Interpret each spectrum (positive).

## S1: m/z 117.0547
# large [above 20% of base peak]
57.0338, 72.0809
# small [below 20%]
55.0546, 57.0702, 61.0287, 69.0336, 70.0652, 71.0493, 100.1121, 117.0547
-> Likely formula C5H8O3 ([M+H]+, ion C5H9O3+). Eluted at 0.7 min.

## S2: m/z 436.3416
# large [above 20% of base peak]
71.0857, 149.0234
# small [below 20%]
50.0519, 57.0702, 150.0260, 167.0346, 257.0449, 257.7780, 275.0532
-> Likely formula C26H42O4 ([M+NH4]+, ion C26H46NO4+). Confidence 0.92. Eluted at 0.7 min.
Assigned peaks: 57.0702 C4H9+ | 71.0857 C5H11+ | 149.0234 C8H5O3+ | 167.0346 C8H7O4+
Structure candidates for C26H42O4 [M+NH4]+, most likely first: Dinonyl phthalate, CCCCCCCCCOC(=O)c1ccccc1C(=O)OCCCCCCCCC 0.11 | Octyl decyl phthalate, CCCCCCCCCCOC(=O)c1ccccc1C(=O)OCCCCCCCC 0.05 | 1-O-heptyl 2-O-undecyl benzene-1,2-dicarboxylate, CCCCCCCCCCCOC(=O)c1ccccc1C(=O)OCCCCCCC 0.04 | bis(2-ethylheptyl) benzene-1,2-dicarboxylate, CCCCCC(CC)COC(=O)c1ccccc1C(=O)OCC(CC)CCCCC 0.03 | other 0.77

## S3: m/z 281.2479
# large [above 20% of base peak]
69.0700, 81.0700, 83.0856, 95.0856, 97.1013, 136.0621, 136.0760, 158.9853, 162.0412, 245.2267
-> Ion formula C18H33O2+; adduct and structure open. Confidence 1.00. Eluted at 0.7 min.
Assigned peaks: 69.0700 C5H9+ | 81.0700 C6H9+ | 83.0856 C6H11+ | 95.0856 C7H11+ | 97.1013 C7H13+ | 245.2267 C18H29+

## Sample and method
Source: Alternaria
MS platform: Q Exactive
Study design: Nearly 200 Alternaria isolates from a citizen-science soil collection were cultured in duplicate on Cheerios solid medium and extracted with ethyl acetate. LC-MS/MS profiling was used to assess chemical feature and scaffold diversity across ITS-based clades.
Material: fungal culture extract
Extract: ethyl acetate
Time: 3 weeks
Method: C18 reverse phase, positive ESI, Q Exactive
Title: Chemical and Genetic Fungal Diversity
Repository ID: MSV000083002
